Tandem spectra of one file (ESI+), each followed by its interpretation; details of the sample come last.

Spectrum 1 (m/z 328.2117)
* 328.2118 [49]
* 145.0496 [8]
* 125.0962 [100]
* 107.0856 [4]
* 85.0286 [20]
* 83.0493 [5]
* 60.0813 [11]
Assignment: Ion formula probably C17H30NO5+. RT = 176 s.
Peak assignments: 60.0813 C3H10N+; 83.0493 C5H7O+; 85.0286 C4H5O2+; 107.0856 C8H11+; 125.0962 C8H13O+; 145.0496 C6H9O4+; 328.2118 C17H30NO5+ precursor

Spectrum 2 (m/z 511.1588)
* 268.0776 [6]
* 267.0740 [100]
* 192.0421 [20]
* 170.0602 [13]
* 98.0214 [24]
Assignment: Ion formula probably C26H24N4NaO6+. RT = 183 s.
Peak assignments: 98.0214 C2H5NNaO2+; 170.0602 C11H8NO+; 192.0421 C11H7NNaO+

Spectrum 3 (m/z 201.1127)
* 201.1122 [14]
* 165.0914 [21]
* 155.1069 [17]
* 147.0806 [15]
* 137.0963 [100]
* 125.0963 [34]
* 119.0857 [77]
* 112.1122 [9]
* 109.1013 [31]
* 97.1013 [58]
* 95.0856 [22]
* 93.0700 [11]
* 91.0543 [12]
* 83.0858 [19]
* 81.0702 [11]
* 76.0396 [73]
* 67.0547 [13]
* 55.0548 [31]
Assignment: Ion C10H17O4+, likely [M+H]+ of C10H16O4; structure open. RT = 177 s.
Peak assignments: 55.0548 C4H7+; 67.0547 C5H7+; 81.0702 C6H9+; 83.0858 C6H11+; 91.0543 C7H7+; 93.0700 C7H9+; 95.0856 C7H11+; 97.1013 C7H13+; 109.1013 C8H13+ (loss of C2H4O4); 119.0857 C9H11+ (loss of CH6O4); 125.0963 C8H13O+ (loss of C2H4O3); 137.0963 C9H13O+ (loss of CH2O2 + H2O); 147.0806 C10H11O+ (loss of 3 H2O); 155.1069 C9H15O2+ (loss of CH2O2); 165.0914 C10H13O2+ (loss of 2 H2O); 201.1122 C10H17O4+ precursor

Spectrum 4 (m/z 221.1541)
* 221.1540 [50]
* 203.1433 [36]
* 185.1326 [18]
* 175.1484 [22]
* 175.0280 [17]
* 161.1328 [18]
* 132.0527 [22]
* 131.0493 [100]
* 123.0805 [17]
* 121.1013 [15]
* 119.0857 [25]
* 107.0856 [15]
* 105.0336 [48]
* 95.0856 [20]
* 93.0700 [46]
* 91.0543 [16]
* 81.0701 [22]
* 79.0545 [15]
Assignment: Composition C14H21O2+; not identified further. RT = 175 s.
Peak assignments: 79.0545 C6H7+; 81.0701 C6H9+; 91.0543 C7H7+; 93.0700 C7H9+; 95.0856 C7H11+; 105.0336 C7H5O+; 107.0856 C8H11+; 119.0857 C9H11+; 121.1013 C9H13+; 123.0805 C8H11O+ (loss of C6H10O); 161.1328 C12H17+ (loss of C2H4O2); 175.1484 C13H19+ (loss of CH2O2); 185.1326 C14H17+ (loss of 2 H2O); 203.1433 C14H19O+ (loss of H2O); 221.1540 C14H21O2+ precursor

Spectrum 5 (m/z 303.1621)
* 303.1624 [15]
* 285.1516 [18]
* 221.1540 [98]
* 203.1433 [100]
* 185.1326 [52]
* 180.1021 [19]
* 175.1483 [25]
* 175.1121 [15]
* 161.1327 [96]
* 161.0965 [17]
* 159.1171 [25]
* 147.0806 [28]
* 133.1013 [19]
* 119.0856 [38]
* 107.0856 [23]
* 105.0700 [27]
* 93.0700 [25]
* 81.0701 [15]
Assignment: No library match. Formula candidates: C15H27O4S+, score 0.87. The first would be C15H26O4S as [M+H]+. Assuming C15H27O4S+: fragments: 285.1516 C15H25O3S+, 221.1540 C14H21O2+, 203.1433 C14H19O+, 185.1326 C14H17+, 175.1483 C13H19+, 175.1121 C12H15O+, 161.1327 C12H17+, 161.0965 C11H13O+, 159.1171 C12H15+, 147.0806 C10H11O+, 133.1013 C10H13+, 119.0856 C9H11+, 107.0856 C8H11+, 105.0700 C8H9+, 93.0700 C7H9+, 81.0701 C6H9+. Neutral losses: H2O to 285.1516. RT = 180 s

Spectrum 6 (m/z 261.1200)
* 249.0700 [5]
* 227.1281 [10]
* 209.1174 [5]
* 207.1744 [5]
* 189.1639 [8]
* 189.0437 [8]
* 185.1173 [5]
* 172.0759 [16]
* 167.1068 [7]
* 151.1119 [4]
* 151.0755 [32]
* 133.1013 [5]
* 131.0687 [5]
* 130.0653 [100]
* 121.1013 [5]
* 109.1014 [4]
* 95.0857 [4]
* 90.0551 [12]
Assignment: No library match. No formula scored well. Fragments with one fitting formula: 90.0551 C3H8NO2+. RT = 174 s

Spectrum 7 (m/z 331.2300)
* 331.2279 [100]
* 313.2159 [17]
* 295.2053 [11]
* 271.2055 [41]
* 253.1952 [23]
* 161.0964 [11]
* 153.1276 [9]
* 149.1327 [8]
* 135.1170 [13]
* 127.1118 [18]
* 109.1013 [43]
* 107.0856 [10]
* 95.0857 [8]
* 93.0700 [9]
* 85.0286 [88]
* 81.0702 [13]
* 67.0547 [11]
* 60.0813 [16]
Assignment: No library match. No formula scored well. Fragments with one fitting formula: 153.1276 C10H17O+, 127.1118 C8H15O+, 109.1013 C8H13+, 107.0856 C8H11+, 95.0857 C7H11+, 93.0700 C7H9+, 85.0286 C4H5O2+, 81.0702 C6H9+, 67.0547 C5H7+, 60.0813 C3H10N+. RT = 177 s

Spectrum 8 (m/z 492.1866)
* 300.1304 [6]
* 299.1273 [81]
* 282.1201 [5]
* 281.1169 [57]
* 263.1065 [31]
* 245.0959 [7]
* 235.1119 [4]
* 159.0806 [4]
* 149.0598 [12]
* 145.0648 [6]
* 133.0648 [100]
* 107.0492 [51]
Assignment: [M+NH4]+ of C24H26O10; a weak lead is Enterolactone 3''-glucuronide, O=C1OCC(Cc2cccc(OC3OC(C(=O)O)C(O)C(O)C3O)c2)C1Cc1cccc(O)c1 or something close to it. RT = 179 s.
Peak assignments: 107.0492 C7H7O+; 133.0648 C9H9O+; 145.0648 C10H9O+; 149.0598 C9H9O2+; 159.0806 C11H11O+; 235.1119 C17H15O+; 245.0959 C18H13O+; 263.1065 C18H15O2+; 281.1169 C18H17O3+; 299.1273 C18H19O4+
Chance of each structure for C24H26O10 [M+NH4]+: 0.26 Enterolactone 3''-glucuronide, O=C1OCC(Cc2cccc(OC3OC(C(=O)O)C(O)C(O)C3O)c2)C1Cc1cccc(O)c1; 0.24 Enterolactone 3'-glucuronide, O=C1OCC(Cc2cccc(O)c2)C1Cc1cccc(OC2OC(C(=O)O)C(O)C(O)C2O)c1; 0.50 not listed

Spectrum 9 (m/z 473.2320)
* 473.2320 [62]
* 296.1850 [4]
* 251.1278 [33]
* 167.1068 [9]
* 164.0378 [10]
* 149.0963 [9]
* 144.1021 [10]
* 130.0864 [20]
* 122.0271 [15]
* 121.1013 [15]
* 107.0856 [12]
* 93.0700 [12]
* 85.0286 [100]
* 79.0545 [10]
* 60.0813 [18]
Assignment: Ion formula probably C22H37N2O7S+. RT = 178 s.
Peak assignments: 60.0813 C3H10N+; 79.0545 C6H7+; 85.0286 C4H5O2+; 93.0700 C7H9+; 107.0856 C8H11+; 121.1013 C9H13+; 122.0271 C3H8NO2S+; 130.0864 C6H12NO2+; 144.1021 C7H14NO2+; 149.0963 C10H13O+; 164.0378 C5H10NO3S+; 167.1068 C10H15O2+; 251.1278 C14H19O4+; 296.1850 C16H26NO4+; 473.2320 C22H37N2O7S+ precursor
Chance of each structure for C22H36N2O7S [M+H]+: 0.13 CCC=CCC=CC(CC(=O)OC(CC(=O)[O-])C[N+](C)(C)C)SCC(NC(C)=O)C(=O)O (in silico); 0.87 not listed

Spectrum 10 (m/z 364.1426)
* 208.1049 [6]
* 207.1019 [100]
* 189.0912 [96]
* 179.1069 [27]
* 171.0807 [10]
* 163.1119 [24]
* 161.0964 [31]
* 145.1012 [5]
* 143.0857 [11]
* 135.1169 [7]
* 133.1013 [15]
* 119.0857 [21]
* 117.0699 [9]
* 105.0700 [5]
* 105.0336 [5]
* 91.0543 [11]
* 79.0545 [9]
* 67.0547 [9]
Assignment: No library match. Formula candidates: C15H26NO7S+, score 0.84. Assuming C15H26NO7S+: fragment formulas: 207.1019 C12H15O3+, 189.0912 C12H13O2+, 179.1069 C11H15O2+, 171.0807 C12H11O+, 163.1119 C11H15O+, 161.0964 C11H13O+, 145.1012 C11H13+, 143.0857 C11H11+, 135.1169 C10H15+, 133.1013 C10H13+, 119.0857 C9H11+, 117.0699 C9H9+, 105.0700 C8H9+, 105.0336 C7H5O+, 91.0543 C7H7+, 79.0545 C6H7+, 67.0547 C5H7+. RT = 174 s

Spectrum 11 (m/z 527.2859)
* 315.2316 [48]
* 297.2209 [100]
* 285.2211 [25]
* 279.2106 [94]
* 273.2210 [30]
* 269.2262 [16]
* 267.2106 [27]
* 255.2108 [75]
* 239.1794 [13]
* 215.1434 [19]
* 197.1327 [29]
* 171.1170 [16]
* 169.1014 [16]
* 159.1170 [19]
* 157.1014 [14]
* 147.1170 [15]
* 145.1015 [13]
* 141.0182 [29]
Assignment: Ion C27H43O10+, likely [M+H]+ of C27H42O10; structure open. Likely class: Steroids and steroid derivatives. RT = 173 s.
Peak assignments: 141.0182 C6H5O4+; 145.1015 C11H13+; 147.1170 C11H15+; 157.1014 C12H13+; 159.1170 C12H15+; 169.1014 C13H13+; 171.1170 C13H15+; 197.1327 C15H17+; 215.1434 C15H19O+; 239.1794 C18H23+; 255.2108 C19H27+; 267.2106 C20H27+; 269.2262 C20H29+; 273.2210 C19H29O+; 279.2106 C21H27+; 285.2211 C20H29O+; 297.2209 C21H29O+; 315.2316 C21H31O2+

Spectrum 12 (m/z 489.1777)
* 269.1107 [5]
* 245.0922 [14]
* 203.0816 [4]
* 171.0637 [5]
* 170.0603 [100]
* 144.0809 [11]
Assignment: Ion formula probably C26H25N4O6+. Likely class: Carboxylic acids and derivatives. RT = 183 s.
Peak assignments: 144.0809 C10H10N+; 170.0603 C11H8NO+; 203.0816 C11H11N2O2+; 245.0922 C13H13N2O3+

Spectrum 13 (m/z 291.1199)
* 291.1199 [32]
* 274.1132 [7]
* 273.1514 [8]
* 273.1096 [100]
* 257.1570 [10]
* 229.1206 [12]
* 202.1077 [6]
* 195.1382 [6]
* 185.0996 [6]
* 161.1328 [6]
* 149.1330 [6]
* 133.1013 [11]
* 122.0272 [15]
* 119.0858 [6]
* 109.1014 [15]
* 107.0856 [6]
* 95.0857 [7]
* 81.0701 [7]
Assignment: Ion C14H20NaO5+, likely [M+Na]+ of C14H20O5; structure open. RT = 171 s.
Peak assignments: 81.0701 C6H9+; 95.0857 C7H11+; 107.0856 C8H11+; 109.1014 C8H13+; 119.0858 C9H11+; 133.1013 C10H13+; 149.1330 C11H17+; 161.1328 C12H17+; 195.1382 C12H19O2+ (loss of C2HNaO3); 229.1206 C13H18NaO2+ (loss of CH2O3); 273.1096 C14H18NaO4+ (loss of H2O); 291.1199 C14H20NaO5+ precursor

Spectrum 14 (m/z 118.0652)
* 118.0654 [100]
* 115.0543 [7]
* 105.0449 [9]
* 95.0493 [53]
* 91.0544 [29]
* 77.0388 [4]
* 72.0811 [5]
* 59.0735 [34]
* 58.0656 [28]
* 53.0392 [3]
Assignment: Composition C8H8N+; not identified further. RT = 175 s

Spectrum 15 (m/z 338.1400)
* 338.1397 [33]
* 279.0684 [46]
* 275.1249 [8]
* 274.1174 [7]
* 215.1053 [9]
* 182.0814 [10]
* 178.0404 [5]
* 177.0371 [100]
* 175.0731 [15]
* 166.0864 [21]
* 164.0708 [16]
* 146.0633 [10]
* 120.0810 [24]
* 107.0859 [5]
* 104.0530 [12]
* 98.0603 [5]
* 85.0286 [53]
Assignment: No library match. No formula scored well. Fragments with one fitting formula: 120.0810 C8H10N+, 85.0286 C4H5O2+. RT = 172 s

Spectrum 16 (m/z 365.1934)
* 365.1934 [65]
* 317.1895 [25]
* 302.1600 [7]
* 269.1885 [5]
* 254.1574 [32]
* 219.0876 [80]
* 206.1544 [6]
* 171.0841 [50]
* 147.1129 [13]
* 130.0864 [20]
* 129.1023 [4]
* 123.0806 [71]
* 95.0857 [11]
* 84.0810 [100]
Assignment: Ion C16H33N2O3S2+, likely [M+H]+ of C16H32N2O3S2; structure open. RT = 180 s.
Peak assignments: 84.0810 C5H10N+; 95.0857 C7H11+; 123.0806 C8H11O+; 129.1023 C6H13N2O+; 130.0864 C6H12NO2+; 147.1129 C6H15N2O2+; 171.0841 C9H15OS+; 206.1544 C13H20NO+; 219.0876 C10H19OS2+; 254.1574 C14H24NOS+; 302.1600 C15H28NOS2+ (loss of CH5NO2); 317.1895 C15H29N2O3S+ (loss of CH4S); 365.1934 C16H33N2O3S2+ precursor
Chance of each structure for C16H32N2O3S2 [M+H]+: 0.18 CSCCC(CCCCC(=O)NCCCCC(N)C(=O)O)SC (in silico); 0.82 not listed

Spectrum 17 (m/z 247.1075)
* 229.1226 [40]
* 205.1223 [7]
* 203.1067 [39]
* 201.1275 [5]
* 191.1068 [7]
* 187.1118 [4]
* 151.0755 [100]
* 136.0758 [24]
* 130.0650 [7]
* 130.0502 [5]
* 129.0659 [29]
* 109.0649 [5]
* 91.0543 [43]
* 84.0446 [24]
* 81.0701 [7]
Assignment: [M+H]+ of C13H14N2O3; a weak lead is Antineoplaston A10, O=C1CCC(NC(=O)Cc2ccccc2)C(=O)N1 or something close to it. RT = 174 s.
Peak assignments: 81.0701 C6H9+; 84.0446 C4H6NO+; 91.0543 C7H7+; 109.0649 C7H9O+; 129.0659 C5H9N2O2+; 130.0502 C5H8NO3+; 130.0650 C9H8N+; 136.0758 C8H10NO+; 151.0755 C9H11O2+ (loss of C4H4N2O); 191.1068 C12H15O2+ (loss of CN2O)
Chance of each structure: 0.36 Antineoplaston A10, O=C1CCC(NC(=O)Cc2ccccc2)C(=O)N1 as [M+H]+; 0.26 Phenylacetylglutamine, NC(=O)CCC(NC(=O)Cc1ccccc1)C(=O)O as [M+H-H2O]+; 0.03 O=C1CCC(NC(=O)C2=CC=CCC=C2)C(=O)N1 as [M+H]+; 0.35 not listed

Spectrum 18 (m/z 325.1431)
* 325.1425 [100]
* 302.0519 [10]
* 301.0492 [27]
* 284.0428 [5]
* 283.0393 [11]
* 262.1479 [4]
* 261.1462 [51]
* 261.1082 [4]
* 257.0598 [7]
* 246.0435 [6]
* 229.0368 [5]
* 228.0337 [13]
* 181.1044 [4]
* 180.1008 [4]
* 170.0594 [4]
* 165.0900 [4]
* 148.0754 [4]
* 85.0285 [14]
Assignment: Ion formula probably C20H21O4+. This spectrum alone may not be enough to confirm it. RT = 181 s

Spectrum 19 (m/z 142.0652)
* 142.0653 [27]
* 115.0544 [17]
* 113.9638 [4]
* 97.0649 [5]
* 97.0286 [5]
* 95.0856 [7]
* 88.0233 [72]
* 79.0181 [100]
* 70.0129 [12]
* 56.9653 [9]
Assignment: Composition C10H8N+; not identified further. Possibly formed in the source. Much of the strong signal is not assigned to this ion. RT = 182 s

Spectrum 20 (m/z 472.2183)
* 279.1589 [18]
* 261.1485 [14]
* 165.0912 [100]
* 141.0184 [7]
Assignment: Likely alpha-CEHC glucuronide, Cc1c(C)c2c(c(C)c1OC1OC(C(=O)O)C(O)C(O)C1O)CCC(C)(CCC(=O)O)O2 or a close isomer (C22H30O10, [M+NH4]+). Likely class: Organooxygen compounds. RT = 184 s.
Peak assignments: 141.0184 C6H5O4+; 165.0912 C10H13O2+; 261.1485 C16H21O3+; 279.1589 C16H23O4+
Chance of each structure for C22H30O10 [M+NH4]+: 0.36 alpha-CEHC glucuronide, Cc1c(C)c2c(c(C)c1OC1OC(C(=O)O)C(O)C(O)C1O)CCC(C)(CCC(=O)O)O2; 0.64 not listed

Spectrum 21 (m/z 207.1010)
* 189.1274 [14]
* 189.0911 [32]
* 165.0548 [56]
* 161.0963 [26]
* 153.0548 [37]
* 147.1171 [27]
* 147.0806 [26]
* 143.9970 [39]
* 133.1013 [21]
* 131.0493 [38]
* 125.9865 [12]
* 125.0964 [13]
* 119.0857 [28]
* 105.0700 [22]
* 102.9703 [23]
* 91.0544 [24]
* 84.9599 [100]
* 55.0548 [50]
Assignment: Composition C12H15O3+; not identified further. RT = 183 s.
Peak assignments: 55.0548 C4H7+; 91.0544 C7H7+; 105.0700 C8H9+; 119.0857 C9H11+ (loss of C3H4O3); 125.0964 C8H13O+ (loss of C4H2O2); 131.0493 C9H7O+ (loss of C3H8O2); 133.1013 C10H13+ (loss of C2H2O3); 147.0806 C10H11O+ (loss of C2H4O2); 153.0548 C8H9O3+ (loss of C4H6); 161.0963 C11H13O+ (loss of CH2O2); 165.0548 C9H9O3+ (loss of C3H6); 189.0911 C12H13O2+ (loss of H2O)

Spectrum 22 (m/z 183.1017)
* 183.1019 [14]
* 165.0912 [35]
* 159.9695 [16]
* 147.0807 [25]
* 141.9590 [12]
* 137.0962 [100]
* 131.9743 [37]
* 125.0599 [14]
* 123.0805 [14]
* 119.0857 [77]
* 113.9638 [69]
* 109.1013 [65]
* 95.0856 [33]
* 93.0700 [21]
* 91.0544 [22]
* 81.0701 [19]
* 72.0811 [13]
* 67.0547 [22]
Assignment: Ion C10H15O3+, likely [M+H]+ of C10H14O3; structure open. RT = 178 s.
Peak assignments: 67.0547 C5H7+; 81.0701 C6H9+; 91.0544 C7H7+ (loss of C3H8O3); 93.0700 C7H9+ (loss of C3H6O3); 95.0856 C7H11+ (loss of C3H4O3); 109.1013 C8H13+ (loss of C2H2O3); 119.0857 C9H11+ (loss of CH2O2 + H2O); 123.0805 C8H11O+ (loss of C2H4O2); 125.0599 C7H9O2+ (loss of C3H6O); 137.0962 C9H13O+ (loss of CH2O2); 147.0807 C10H11O+ (loss of 2 H2O); 165.0912 C10H13O2+ (loss of H2O); 183.1019 C10H15O3+ precursor

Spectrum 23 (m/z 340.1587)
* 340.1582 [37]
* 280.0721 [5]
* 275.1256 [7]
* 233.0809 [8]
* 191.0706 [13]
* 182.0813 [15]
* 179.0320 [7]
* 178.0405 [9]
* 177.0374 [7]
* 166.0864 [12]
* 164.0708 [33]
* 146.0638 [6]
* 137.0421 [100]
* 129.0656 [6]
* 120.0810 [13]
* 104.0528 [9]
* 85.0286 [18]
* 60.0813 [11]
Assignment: Ion formula probably C17H26NO4S+. A better scan would help confirm this. RT = 172 s.
Peak assignments: 60.0813 C3H10N+; 85.0286 C4H5O2+; 104.0528 C4H10NS+; 120.0810 C8H10N+; 137.0421 C8H9S+; 146.0638 C6H12NOS+; 164.0708 C9H10NO2+; 166.0864 C9H12NO2+; 177.0374 C10H9OS+; 182.0813 C9H12NO3+; 191.0706 C11H11O3+; 233.0809 C13H13O4+; 340.1582 C17H26NO4S+ precursor
Chance of each structure for C17H26NO4S [M]+: 0.13 CSC(CC(=O)OC(CC(=O)O)C[N+](C)(C)C)c1ccccc1 (in silico); 0.87 not listed

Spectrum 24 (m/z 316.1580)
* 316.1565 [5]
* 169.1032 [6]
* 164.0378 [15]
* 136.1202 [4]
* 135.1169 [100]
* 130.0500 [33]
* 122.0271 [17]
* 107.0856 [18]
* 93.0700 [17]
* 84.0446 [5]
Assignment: Ion formula probably C15H26NO4S+. A better scan would help confirm this. RT = 172 s.
Peak assignments: 84.0446 C4H6NO+; 93.0700 C7H9+; 107.0856 C8H11+; 122.0271 C3H8NO2S+; 130.0500 C5H8NO3+; 135.1169 C10H15+; 164.0378 C5H10NO3S+; 316.1565 C15H26NO4S+ precursor

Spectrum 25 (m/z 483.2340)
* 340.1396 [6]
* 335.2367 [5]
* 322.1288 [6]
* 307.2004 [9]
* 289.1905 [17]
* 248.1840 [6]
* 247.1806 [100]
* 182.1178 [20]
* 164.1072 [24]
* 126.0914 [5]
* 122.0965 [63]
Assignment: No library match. Formula candidates: C23H35N2O9+, score 0.77. The first would be C23H34N2O9 as [M+H]+. Assuming C23H35N2O9+: fragment formulas: 340.1396 C16H22NO7+, 322.1288 C16H20NO6+, 289.1905 C17H25N2O2+, 247.1806 C15H23N2O+, 182.1178 C10H16NO2+, 164.1072 C10H14NO+, 126.0914 C7H12NO+, 122.0965 C8H12N+. RT = 183 s

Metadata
Sample origin: Homo sapiens
MS platform: Q Exactive
Study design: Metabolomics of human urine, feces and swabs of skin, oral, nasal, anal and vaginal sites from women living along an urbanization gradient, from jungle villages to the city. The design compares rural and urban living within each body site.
Clinical group: healthy
Material: urine
Extract: methanol
Method: C18 positive ESI, Q Exactive
Dataset: Amerindians UrbanizationGradient
Keywords: feces, urine, skin, urban
